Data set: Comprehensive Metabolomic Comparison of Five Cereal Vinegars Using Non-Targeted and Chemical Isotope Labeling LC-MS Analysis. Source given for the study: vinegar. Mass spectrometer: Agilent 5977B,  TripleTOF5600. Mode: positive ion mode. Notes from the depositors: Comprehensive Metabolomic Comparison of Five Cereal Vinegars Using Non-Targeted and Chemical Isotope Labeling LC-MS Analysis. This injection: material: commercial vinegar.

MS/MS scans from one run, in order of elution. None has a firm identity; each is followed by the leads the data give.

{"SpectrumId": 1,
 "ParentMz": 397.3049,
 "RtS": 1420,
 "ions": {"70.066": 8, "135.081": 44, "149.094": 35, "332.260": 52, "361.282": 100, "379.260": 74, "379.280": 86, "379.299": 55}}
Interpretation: Best ion formula, uncertain: C22H41N2O4+. This spectrum alone may not be enough to confirm it.

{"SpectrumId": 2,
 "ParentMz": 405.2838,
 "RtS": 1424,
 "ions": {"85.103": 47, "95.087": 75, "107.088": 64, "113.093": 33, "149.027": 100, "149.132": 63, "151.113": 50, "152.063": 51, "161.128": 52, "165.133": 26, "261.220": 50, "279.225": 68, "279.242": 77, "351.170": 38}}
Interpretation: Fragments with one fitting formula: 151.113 C10H15O+, 149.132 C11H17+. No confident formula. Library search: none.

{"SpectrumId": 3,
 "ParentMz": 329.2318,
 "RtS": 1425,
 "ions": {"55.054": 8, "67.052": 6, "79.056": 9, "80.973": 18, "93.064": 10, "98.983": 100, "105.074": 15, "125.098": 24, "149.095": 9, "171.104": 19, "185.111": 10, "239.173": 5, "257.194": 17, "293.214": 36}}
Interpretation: Best ion formula, uncertain: C18H33O5+. Another ion of the same compound would help confirm this. Some main peaks are unassigned, so the spectrum may be mixed.

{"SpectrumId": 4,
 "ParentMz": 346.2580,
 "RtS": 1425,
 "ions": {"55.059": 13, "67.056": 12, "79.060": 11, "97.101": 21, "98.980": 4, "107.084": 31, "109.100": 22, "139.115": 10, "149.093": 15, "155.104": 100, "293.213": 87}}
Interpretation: Best ion formula, uncertain: C18H36NO5+.

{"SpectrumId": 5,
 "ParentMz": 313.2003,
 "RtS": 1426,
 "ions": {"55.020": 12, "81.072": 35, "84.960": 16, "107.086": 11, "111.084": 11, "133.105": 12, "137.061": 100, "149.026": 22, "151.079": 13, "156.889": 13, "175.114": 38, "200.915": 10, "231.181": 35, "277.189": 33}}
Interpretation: Best ion formula, uncertain: C17H29O5+. Some main peaks are unassigned, so the spectrum may be mixed.

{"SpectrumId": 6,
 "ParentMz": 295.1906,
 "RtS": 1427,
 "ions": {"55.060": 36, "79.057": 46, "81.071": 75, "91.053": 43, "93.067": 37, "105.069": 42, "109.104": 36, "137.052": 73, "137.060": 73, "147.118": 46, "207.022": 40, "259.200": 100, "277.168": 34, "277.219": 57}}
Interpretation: Best ion formula, uncertain: C17H27O4+. Some main peaks are unassigned, so the spectrum may be mixed.

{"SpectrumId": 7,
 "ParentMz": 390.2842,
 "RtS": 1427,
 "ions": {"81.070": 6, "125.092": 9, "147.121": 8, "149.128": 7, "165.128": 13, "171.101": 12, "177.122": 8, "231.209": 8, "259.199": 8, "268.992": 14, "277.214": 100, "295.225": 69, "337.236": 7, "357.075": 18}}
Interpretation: Fragments with one fitting formula: 149.128 C6H17N2O2+, 81.070 C6H9+. No confident formula. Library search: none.

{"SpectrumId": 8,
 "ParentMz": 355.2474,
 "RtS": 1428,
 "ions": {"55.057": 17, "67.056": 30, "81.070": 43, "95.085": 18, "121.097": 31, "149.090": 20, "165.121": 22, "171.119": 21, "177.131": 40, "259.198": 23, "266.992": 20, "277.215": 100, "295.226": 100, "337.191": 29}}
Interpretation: Composition C20H35O5+; not identified further.

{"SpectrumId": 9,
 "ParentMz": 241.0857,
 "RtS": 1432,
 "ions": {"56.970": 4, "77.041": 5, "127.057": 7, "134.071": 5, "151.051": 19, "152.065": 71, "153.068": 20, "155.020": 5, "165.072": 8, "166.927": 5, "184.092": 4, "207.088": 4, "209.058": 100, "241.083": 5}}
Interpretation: Best ion formula, uncertain: C15H13O3+. This spectrum alone may not be enough to confirm it. Some main peaks are unassigned, so the spectrum may be mixed.

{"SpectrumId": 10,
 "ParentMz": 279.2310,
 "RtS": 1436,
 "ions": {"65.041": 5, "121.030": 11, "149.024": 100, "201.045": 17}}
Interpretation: Best ion formula, uncertain: C18H31O2+. This spectrum alone may not be enough to confirm it. Some main peaks are unassigned, so the spectrum may be mixed.

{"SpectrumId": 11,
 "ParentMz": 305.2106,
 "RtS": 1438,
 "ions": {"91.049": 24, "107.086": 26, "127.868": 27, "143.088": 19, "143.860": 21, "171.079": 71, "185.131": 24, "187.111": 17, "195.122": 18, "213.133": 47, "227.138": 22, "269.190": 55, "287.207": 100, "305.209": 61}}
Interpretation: Best ion formula, uncertain: C19H29O3+. Some main peaks are unassigned, so the spectrum may be mixed.

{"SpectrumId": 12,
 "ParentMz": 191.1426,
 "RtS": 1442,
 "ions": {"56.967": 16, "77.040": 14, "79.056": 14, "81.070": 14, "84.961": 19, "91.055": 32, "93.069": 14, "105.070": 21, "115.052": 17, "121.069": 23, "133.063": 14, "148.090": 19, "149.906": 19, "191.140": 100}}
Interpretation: Fragments with one fitting formula: 105.070 C8H9+, 93.069 C7H9+, 91.055 C7H7+, 81.070 C6H9+, 77.040 C6H5+. No confident formula. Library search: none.

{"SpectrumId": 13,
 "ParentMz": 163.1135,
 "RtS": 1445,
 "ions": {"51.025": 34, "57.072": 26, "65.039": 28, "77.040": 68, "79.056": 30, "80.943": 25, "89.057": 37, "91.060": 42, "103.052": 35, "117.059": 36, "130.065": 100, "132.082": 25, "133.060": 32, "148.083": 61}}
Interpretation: Fragments with one fitting formula: 77.040 C6H5+, 65.039 C5H5+. No confident formula. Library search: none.

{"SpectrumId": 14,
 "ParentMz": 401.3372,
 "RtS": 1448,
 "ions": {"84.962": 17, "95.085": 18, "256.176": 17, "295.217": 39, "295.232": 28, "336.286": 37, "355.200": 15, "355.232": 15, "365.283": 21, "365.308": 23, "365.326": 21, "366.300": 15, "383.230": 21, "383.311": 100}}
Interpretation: Neutral losses: H2O + NH3 to 366.300. Fragments with one fitting formula: 95.085 C7H11+. No confident formula. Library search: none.

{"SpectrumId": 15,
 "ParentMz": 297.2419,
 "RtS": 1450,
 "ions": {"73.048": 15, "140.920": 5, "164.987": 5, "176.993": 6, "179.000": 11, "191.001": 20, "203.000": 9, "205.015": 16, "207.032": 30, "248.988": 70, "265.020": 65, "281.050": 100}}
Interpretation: Likely siloxane background ion.

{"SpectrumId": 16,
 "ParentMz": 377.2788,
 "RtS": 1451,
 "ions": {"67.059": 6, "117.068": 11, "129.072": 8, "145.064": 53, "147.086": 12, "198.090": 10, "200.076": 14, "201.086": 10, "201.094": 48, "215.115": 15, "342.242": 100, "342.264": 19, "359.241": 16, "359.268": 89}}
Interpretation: Best ion formula, uncertain: C22H37N2O3+.
Peaks:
- 359.268: C22H35N2O2+ (loss of H2O)
- 342.242: C22H32NO2+ (loss of H2O + NH3)
- 145.064: C10H9O+

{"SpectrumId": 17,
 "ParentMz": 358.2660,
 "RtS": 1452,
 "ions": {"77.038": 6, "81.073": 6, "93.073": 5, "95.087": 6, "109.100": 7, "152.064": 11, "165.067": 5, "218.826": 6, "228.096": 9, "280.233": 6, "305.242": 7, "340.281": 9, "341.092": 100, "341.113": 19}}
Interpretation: Fragments with one fitting formula: 95.087 C7H11+, 77.038 C6H5+. No confident formula. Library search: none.

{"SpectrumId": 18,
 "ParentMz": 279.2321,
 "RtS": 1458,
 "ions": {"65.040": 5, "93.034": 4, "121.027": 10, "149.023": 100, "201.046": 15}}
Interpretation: Best ion formula, uncertain: C18H31O2+. This spectrum alone may not be enough to confirm it. Some main peaks are unassigned, so the spectrum may be mixed.

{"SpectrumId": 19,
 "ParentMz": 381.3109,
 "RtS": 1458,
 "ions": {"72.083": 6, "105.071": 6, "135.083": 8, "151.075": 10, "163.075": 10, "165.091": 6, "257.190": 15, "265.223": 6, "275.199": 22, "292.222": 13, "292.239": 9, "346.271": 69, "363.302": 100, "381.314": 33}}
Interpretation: Best ion formula, uncertain: C22H41N2O3+. Another ion of the same compound would help confirm this.

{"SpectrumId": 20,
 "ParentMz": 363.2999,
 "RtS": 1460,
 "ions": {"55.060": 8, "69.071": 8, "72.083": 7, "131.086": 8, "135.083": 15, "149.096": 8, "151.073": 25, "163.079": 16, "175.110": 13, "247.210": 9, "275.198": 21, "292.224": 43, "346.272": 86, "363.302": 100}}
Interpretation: Fragments with one fitting formula: 131.086 C10H11+, 69.071 C5H9+. No confident formula. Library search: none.

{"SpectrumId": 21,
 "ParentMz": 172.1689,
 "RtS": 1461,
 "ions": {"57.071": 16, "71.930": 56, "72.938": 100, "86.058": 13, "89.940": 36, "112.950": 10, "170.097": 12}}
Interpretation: Best ion formula, uncertain: C10H22NO+. Some main peaks are unassigned, so the spectrum may be mixed.

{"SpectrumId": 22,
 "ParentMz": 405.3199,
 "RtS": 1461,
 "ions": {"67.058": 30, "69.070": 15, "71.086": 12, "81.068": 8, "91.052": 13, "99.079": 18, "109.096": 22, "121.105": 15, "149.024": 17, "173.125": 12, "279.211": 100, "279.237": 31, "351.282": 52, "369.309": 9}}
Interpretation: Fragments with one fitting formula: 71.086 C5H11+, 69.070 C5H9+. No confident formula. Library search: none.

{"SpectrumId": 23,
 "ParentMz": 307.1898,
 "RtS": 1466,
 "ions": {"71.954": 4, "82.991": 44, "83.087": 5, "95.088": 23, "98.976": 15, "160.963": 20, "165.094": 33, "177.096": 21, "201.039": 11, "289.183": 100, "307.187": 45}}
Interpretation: Best ion formula, uncertain: C18H27O4+.

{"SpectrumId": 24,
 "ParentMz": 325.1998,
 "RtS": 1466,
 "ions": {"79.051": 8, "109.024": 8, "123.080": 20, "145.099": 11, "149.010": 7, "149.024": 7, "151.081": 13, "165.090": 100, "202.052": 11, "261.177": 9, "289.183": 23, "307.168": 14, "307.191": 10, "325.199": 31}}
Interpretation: Best ion formula, uncertain: C18H29O5+. This spectrum alone may not be enough to confirm it.

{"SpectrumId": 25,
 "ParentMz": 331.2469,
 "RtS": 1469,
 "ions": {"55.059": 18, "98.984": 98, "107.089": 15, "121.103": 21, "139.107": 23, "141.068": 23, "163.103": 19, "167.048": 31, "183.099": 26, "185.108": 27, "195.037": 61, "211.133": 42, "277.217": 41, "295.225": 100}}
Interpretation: Ion C18H35O5+, likely [M+H]+ of C18H34O5; structure open. Some main peaks are unassigned, so the spectrum may be mixed.

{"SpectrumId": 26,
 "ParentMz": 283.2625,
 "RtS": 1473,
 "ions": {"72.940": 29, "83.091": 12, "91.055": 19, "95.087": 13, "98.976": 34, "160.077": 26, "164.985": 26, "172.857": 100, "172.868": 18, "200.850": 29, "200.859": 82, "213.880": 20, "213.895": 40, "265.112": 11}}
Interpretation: Best ion formula, uncertain: C18H35O2+. This spectrum alone may not be enough to confirm it. Some main peaks are unassigned, so the spectrum may be mixed.

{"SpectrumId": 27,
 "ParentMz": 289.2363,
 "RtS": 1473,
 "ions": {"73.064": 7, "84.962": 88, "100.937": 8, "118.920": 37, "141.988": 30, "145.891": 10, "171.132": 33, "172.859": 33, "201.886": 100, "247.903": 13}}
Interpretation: Best ion formula, uncertain: C16H33O4+. Another ion of the same compound would help confirm this. Some main peaks are unassigned, so the spectrum may be mixed.

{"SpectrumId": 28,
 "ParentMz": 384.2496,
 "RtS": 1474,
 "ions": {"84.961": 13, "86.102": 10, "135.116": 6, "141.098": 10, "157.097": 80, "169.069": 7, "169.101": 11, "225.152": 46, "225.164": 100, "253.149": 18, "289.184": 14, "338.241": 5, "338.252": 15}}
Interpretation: Best ion formula, uncertain: C24H34NO3+.
Chance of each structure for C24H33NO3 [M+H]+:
- CC(C)(C)C(N)C(=O)Oc1ccc2c(c1)CCC1C2CCC2(C)C(=O)CCC12 0.29
- something else 0.71
Peaks:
- 289.184: C21H23N+•
- 225.164: C17H21+
- 225.152: C16H19N+•
- 169.101: C13H13+

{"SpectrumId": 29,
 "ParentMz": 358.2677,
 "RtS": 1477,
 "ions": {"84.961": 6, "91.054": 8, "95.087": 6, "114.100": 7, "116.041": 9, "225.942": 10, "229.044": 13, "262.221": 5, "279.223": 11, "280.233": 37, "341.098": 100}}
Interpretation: Best ion formula, uncertain: C20H37O5+. The selected precursor is its M+1 isotope peak.
